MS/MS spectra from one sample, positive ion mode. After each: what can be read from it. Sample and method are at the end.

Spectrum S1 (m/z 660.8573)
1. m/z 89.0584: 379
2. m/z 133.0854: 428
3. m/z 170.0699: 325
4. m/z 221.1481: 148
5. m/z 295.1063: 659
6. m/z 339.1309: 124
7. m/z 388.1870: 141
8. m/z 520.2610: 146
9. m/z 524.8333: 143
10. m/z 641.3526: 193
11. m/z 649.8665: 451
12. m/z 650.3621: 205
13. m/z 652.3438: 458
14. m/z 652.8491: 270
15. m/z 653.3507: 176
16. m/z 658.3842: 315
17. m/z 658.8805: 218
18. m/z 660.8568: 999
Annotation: Fragments with one fitting formula: 133.0854 C6H13O3+. Often a marker: 133.0854 (polyethylene glycol unit); isomers are possible. RT = 4.9 min

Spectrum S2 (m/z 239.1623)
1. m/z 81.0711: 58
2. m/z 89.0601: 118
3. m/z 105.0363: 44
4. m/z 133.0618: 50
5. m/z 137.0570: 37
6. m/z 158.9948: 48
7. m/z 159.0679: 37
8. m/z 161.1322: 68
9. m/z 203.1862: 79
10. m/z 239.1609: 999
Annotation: Composition C12H24NaO3+; not identified further. This ion alone may not settle the call. RT = 5.5 min

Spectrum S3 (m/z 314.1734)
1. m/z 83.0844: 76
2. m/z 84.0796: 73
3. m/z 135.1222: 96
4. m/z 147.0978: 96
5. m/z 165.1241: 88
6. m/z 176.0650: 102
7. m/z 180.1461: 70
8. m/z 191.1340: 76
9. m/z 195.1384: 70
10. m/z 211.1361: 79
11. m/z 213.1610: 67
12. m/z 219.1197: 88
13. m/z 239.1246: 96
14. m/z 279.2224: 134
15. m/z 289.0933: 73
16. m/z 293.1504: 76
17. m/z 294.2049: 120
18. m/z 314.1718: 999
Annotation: Composition C17H25NNaO3+; not identified further. This ion alone may not settle the call. RT = 5.2 min

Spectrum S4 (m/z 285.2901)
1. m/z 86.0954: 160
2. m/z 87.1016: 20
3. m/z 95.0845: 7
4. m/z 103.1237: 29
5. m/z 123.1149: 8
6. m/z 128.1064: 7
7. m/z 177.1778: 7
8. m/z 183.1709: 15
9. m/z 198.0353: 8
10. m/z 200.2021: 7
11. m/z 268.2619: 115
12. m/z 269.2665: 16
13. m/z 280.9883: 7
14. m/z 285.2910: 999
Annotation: Losses from the precursor: NH3 to 268.2619. C17H37N2O+; most likely C17H36N2O as [M+H]+. No structure assigned. A better scan would help confirm this. RT = 5.0 min

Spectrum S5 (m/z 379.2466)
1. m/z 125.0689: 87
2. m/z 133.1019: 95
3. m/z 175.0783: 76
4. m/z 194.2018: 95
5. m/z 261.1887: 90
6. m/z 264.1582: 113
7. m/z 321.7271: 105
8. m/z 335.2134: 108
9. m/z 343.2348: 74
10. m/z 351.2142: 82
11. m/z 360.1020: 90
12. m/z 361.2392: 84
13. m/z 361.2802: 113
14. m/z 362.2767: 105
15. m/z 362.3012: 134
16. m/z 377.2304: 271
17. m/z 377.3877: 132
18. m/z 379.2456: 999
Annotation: Losses from the precursor: C2H4 to 351.2142. RT = 4.7 min

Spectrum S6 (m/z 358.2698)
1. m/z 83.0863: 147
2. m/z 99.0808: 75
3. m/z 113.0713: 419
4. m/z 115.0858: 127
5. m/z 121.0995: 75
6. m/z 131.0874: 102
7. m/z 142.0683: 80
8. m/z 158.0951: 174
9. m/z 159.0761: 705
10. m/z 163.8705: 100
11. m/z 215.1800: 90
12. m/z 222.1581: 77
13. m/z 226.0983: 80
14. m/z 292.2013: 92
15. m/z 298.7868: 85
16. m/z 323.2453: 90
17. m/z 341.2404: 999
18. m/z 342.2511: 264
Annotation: Fragment formulas: 159.0761 C6H11N2O3+, 158.0951 C11H12N+, 113.0713 C5H9N2O+, 83.0863 C6H11+. C18H36N3O4+; most likely C18H35N3O4 as [M+H]+. No structure assigned. RT = 5.1 min

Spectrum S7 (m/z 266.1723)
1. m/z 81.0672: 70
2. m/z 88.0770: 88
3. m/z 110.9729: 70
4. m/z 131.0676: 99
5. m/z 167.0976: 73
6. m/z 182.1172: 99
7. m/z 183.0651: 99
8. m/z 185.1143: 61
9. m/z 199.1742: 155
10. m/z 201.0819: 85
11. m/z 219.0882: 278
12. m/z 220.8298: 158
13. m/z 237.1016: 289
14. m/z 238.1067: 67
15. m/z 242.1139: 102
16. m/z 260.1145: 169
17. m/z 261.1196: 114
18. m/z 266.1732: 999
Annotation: Composition C13H25NNaO3+; not identified further. This ion alone may not settle the call. RT = 4.8 min

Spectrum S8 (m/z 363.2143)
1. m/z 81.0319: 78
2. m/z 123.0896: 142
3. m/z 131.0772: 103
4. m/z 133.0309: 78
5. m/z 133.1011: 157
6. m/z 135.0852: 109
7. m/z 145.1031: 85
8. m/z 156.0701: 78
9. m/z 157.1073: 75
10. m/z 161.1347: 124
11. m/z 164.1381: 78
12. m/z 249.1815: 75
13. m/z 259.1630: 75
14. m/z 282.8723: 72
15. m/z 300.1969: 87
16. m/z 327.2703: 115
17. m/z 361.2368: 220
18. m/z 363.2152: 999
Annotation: Ion formula probably C19H32NaO5+. This ion alone may not settle the call. RT = 5.4 min

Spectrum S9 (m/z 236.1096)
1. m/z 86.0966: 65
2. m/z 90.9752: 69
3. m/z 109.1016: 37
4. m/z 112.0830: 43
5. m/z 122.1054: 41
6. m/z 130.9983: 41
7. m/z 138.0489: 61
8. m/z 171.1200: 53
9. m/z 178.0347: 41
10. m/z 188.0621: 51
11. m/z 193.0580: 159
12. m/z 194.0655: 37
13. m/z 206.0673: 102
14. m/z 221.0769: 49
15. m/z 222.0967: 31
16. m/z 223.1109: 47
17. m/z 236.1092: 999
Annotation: Composition C13H18NOS+; not identified further. A better scan would help confirm this. RT = 5.2 min

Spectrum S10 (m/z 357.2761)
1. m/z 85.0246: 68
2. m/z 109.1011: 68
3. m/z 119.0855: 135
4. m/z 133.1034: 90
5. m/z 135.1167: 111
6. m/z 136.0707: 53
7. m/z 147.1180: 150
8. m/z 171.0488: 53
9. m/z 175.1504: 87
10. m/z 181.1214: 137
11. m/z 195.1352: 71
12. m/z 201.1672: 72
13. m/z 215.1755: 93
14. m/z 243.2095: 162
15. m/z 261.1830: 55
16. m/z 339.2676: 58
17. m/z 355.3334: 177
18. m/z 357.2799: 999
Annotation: Fragments with one fitting formula: 135.1167 C10H15+, 119.0855 C9H11+, 109.1011 C8H13+. RT = 5.2 min

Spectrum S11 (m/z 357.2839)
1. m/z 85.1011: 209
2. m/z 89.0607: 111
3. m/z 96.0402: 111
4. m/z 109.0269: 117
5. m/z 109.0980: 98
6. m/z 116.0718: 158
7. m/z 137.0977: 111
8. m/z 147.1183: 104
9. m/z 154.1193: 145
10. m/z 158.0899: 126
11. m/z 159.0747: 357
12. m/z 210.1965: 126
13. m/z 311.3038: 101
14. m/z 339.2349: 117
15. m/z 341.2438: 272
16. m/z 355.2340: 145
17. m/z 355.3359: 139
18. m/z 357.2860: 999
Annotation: Fragments with one fitting formula: 85.1011 C6H13+. RT = 5.1 min

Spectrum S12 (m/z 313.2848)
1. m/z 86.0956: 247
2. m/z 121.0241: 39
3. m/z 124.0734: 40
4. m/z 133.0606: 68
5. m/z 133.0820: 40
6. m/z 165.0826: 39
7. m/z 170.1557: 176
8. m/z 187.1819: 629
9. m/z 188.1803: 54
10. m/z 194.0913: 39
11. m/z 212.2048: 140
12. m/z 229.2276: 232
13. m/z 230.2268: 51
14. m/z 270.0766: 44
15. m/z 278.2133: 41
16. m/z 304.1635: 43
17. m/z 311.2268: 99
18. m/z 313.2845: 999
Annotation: Ion formula probably C18H37N2O2+. RT = 5.1 min

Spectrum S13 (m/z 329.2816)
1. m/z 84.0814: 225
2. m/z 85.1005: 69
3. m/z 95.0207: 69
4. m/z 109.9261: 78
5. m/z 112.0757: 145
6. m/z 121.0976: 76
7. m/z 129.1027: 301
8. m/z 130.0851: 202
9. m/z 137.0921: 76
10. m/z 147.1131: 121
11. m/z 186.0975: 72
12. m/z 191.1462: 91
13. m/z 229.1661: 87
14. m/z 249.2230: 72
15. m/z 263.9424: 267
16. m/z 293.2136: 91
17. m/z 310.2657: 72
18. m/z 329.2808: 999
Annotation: Fragments with one fitting formula: 112.0757 C6H10NO+, 85.1005 C6H13+. RT = 5.0 min

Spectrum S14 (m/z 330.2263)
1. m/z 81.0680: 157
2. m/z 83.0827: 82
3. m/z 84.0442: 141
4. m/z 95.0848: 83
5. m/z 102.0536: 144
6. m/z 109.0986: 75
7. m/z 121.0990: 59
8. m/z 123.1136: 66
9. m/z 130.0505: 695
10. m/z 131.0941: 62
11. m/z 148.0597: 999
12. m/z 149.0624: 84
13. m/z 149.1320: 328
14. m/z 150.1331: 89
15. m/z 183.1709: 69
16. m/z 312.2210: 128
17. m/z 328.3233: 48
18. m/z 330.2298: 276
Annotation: Composition C17H32NO5+; not identified further. A better scan would help confirm this. RT = 5.3 min

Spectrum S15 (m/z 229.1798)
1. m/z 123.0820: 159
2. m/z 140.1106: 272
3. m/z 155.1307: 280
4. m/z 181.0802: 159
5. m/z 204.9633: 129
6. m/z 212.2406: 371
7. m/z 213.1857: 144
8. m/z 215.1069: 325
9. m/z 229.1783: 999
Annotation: Ion formula probably C13H25O3+. A better scan would help confirm this. Some main peaks are unassigned, so the spectrum may be mixed. RT = 5.2 min

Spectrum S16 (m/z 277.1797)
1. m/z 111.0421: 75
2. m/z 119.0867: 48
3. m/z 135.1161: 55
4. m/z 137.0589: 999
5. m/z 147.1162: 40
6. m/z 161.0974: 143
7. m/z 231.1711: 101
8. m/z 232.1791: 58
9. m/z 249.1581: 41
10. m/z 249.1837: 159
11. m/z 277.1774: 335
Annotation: Losses from the precursor: CO to 249.1837. Composition C17H25O3+; not identified further. A better scan would help confirm this. RT = 4.9 min.
Candidates for C17H24O3 [M+H]+, with the chance of each: shogaol, CCCCCC=CC(=O)CCc1ccc(O)c(OC)c1, p=0.10; COc1cccc(O)c1CC1C2(C)CCC(O2)C1(C)C, p=0.05; other, p=0.85

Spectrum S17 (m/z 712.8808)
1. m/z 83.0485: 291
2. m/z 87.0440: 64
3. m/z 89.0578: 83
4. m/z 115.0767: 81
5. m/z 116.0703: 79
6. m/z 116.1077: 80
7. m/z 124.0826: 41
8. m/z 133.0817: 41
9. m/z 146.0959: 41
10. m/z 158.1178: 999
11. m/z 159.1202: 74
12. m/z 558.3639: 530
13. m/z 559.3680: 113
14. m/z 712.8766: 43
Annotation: Fragments with one fitting formula: 116.0703 C5H10NO2+, 87.0440 C4H7O2+, 83.0485 C5H7O+. RT = 4.7 min

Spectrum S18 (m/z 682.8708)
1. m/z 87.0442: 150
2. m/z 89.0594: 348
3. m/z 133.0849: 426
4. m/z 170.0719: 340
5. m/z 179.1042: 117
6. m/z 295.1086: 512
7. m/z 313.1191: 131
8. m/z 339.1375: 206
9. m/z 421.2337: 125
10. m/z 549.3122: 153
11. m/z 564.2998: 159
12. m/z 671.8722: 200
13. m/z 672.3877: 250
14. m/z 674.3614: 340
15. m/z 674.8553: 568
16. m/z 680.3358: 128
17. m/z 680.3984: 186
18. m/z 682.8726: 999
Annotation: Fragments with one fitting formula: 89.0594 C4H9O2+, 87.0442 C4H7O2+. Often a marker: 89.0594 (polyethylene glycol unit); isomers are possible. RT = 4.9 min

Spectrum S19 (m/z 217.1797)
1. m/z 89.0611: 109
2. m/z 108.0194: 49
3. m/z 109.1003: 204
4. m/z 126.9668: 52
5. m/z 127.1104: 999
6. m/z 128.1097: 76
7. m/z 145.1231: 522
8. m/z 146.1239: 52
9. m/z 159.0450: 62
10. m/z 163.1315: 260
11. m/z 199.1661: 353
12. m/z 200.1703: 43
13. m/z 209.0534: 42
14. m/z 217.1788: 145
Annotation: Ion formula probably C12H25O3+. This ion alone may not settle the call. RT = 5.5 min

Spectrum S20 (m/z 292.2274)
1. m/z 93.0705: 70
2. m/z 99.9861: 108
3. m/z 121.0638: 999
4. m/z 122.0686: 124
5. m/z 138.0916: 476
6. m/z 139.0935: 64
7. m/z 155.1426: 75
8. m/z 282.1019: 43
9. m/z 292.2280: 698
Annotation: Ion formula probably C18H30NO2+. This spectrum alone may not be enough to confirm it. RT = 5.6 min

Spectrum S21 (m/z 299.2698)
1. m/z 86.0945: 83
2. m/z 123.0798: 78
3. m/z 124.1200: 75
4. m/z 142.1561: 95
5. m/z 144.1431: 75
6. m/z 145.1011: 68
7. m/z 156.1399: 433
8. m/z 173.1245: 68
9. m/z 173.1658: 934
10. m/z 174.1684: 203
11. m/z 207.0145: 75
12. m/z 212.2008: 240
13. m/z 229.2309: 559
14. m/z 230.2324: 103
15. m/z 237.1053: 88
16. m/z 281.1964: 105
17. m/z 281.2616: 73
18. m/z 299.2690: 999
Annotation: Composition C17H35N2O2+; not identified further. A better scan would help confirm this. RT = 4.8 min

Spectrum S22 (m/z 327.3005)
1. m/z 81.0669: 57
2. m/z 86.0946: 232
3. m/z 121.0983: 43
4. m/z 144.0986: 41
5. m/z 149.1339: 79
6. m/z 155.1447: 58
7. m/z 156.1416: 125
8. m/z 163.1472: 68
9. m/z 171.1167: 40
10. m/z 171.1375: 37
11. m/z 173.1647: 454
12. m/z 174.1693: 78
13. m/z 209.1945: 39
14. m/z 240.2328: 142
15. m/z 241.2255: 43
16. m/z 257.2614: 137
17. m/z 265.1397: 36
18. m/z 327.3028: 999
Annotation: Fragments with one fitting formula: 173.1647 C9H21N2O+, 171.1375 C10H19O2+, 163.1472 C12H19+. RT = 5.5 min

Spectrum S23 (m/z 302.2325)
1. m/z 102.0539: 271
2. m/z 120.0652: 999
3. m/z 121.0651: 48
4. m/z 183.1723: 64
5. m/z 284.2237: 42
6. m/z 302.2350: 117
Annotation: Tentatively Thr-C12:0, CCCCCCCCCCCC(=O)NC(C(=O)O)C(C)O or a related isomer (C16H31NO4, [M+H]+). A better scan would help confirm this. RT = 5.4 min.
Candidates for C16H31NO4 [M+H]+, with the chance of each: Thr-C12:0, CCCCCCCCCCCC(=O)NC(C(=O)O)C(C)O, p=0.20; other, p=0.80

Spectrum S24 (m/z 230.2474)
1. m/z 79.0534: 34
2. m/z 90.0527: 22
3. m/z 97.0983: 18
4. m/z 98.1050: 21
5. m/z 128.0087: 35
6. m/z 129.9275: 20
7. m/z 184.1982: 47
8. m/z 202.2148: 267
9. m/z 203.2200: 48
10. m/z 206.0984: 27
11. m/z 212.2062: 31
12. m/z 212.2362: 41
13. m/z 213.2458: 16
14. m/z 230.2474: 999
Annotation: Losses from the precursor: H2O to 212.2362, C2H4 to 202.2148. Composition C14H32NO+; not identified further. A better scan would help confirm this. RT = 5.3 min

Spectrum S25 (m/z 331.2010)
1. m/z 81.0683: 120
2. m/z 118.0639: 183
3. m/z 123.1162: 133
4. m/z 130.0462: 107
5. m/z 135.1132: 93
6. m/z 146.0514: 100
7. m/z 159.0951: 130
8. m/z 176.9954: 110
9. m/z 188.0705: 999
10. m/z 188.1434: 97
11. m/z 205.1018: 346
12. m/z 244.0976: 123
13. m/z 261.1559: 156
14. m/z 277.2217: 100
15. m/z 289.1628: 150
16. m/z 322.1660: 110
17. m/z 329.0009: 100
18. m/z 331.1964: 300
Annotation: [M+H]+ of C19H26N2O3; probably Trp-C8:0, CCCCCCCC(=O)NC(Cc1c[nH]c2ccccc12)C(=O)O or a near isomer. RT = 5.1 min

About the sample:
Organism: Homo sapiens
Instrument: maXis
Preparation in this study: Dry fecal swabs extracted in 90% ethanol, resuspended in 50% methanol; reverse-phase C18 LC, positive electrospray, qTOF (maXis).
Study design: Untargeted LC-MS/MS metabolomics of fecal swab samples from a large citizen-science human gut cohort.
Material: feces
Clinical group: unhealthy (not otherwise specified)
Extract: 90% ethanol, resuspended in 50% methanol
Study: AmericanGut3K dataset
Repository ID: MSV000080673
